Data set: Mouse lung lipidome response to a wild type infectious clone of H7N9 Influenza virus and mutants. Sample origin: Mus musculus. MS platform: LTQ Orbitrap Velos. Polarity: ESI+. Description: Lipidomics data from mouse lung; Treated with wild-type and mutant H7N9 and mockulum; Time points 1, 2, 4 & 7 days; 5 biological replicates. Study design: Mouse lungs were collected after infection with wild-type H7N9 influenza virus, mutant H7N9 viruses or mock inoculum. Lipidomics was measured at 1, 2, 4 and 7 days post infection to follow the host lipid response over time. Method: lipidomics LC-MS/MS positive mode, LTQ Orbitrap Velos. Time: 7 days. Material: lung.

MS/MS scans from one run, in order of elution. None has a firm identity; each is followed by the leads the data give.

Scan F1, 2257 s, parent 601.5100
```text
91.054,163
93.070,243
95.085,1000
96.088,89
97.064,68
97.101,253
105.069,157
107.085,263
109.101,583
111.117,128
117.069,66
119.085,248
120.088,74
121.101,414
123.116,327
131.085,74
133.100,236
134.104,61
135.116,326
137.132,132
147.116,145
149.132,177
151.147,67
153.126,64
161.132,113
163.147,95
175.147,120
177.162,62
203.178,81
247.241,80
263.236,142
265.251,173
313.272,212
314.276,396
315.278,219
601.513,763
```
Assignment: By mass alone: 135.116 C10H15+, 123.116 C9H15+, 121.101 C9H13+, 119.085 C9H11+, 109.101 C8H13+, 107.085 C8H11+, 97.101 C7H13+, 95.085 C7H11+. Tentative formulas, best first: C34H69N2O6+ (94% of fragment height).

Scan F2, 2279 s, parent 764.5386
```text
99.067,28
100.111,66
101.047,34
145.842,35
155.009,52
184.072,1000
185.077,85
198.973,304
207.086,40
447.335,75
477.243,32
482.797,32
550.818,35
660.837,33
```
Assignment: Likely the lipid PS 34:0 (C40H78NO10P, [M+H]+). (p = 0.79)

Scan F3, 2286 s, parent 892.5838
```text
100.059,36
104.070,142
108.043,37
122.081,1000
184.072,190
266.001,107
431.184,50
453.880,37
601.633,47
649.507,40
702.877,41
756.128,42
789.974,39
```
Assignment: By mass alone: 122.081 C4H12NO3+, 104.070 C4H10NO2+.

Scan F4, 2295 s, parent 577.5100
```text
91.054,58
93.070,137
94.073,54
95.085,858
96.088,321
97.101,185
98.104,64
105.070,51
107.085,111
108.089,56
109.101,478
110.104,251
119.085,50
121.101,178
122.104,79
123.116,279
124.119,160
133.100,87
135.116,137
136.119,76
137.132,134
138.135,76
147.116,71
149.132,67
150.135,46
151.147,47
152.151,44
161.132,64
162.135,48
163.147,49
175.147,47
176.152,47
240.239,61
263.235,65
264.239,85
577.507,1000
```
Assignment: By mass alone: 137.132 C10H17+, 135.116 C10H15+, 123.116 C9H15+, 121.101 C9H13+, 109.101 C8H13+, 97.101 C7H13+, 95.085 C7H11+, 93.070 C7H9+.

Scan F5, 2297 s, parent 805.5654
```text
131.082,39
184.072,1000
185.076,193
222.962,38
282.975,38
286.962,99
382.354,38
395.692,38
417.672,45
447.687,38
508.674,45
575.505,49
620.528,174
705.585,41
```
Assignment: Likely formula C42H78NO10P ([M+NH4]+, ion C42H82N2O10P+). (p = 0.75)

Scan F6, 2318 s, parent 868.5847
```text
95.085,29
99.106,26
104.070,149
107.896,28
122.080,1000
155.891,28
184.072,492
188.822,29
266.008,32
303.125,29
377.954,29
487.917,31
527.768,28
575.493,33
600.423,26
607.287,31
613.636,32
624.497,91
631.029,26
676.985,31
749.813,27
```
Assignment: By mass alone: 122.080 C4H12NO3+, 104.070 C4H10NO2+.

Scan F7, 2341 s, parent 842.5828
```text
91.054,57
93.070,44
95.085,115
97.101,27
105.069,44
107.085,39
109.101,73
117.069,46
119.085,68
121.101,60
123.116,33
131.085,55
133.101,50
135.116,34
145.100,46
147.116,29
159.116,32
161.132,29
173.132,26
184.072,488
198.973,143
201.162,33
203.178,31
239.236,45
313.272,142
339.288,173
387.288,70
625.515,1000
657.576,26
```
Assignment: By mass alone: 131.085 C10H11+, 121.101 C9H13+, 119.085 C9H11+, 109.101 C8H13+, 95.085 C7H11+, 91.054 C7H7+.

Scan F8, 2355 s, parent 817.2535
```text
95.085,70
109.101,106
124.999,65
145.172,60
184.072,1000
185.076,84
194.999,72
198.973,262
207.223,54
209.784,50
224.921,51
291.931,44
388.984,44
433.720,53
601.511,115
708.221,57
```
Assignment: By mass alone: 109.101 C8H13+, 95.085 C7H11+.

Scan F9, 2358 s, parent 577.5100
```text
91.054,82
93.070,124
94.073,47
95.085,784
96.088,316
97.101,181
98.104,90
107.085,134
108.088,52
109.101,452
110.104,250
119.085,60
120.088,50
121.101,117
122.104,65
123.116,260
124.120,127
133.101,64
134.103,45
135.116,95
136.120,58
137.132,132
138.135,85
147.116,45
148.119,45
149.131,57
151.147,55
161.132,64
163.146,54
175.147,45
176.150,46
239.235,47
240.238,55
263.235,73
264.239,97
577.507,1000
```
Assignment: By mass alone: 137.132 C10H17+, 123.116 C9H15+, 121.101 C9H13+, 109.101 C8H13+, 107.085 C8H11+, 97.101 C7H13+, 95.085 C7H11+, 93.070 C7H9+.

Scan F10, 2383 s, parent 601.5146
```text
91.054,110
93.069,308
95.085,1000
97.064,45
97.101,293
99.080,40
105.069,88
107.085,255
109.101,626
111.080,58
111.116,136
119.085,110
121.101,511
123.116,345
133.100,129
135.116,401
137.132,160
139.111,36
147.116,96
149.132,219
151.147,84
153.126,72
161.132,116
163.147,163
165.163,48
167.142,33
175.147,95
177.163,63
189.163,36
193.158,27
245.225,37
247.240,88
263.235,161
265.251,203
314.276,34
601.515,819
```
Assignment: Likely formula C39H70O5 ([M+H-H2O]+, ion C39H69O4+). (p = 0.83)

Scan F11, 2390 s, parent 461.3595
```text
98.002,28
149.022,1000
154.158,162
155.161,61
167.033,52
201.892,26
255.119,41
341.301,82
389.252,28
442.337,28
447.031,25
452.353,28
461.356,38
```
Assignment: Best ion formula, uncertain: C29H49O4+. Another ion of the same compound would help confirm this. (p = 0.73)

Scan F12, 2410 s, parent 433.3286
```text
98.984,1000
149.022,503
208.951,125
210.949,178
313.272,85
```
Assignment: Best ion formula, uncertain: C27H45O4+. Some main peaks are unassigned, so the spectrum may be mixed.

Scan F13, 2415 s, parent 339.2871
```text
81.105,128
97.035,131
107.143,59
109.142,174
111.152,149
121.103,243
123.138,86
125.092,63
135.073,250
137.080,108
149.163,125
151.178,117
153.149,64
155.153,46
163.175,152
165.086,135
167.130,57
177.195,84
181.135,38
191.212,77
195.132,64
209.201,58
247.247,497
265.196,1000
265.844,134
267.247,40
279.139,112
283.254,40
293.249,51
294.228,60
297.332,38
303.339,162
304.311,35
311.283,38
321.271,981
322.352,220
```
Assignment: Ion formula C21H39O3+; adduct and structure open. A better scan would help confirm this. Some main peaks are unassigned, so the spectrum may be mixed.

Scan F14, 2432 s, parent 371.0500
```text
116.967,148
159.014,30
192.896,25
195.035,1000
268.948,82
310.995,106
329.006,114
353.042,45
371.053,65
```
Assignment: Tentative formulas, best first: C15H16FN2O4S2+ (93% of fragment height).

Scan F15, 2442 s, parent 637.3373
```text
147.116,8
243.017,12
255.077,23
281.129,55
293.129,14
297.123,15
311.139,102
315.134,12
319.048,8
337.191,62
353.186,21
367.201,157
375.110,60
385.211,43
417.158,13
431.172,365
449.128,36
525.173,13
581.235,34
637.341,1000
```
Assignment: Tentative formulas, best first: C34H55O7P2+ (87% of fragment height).
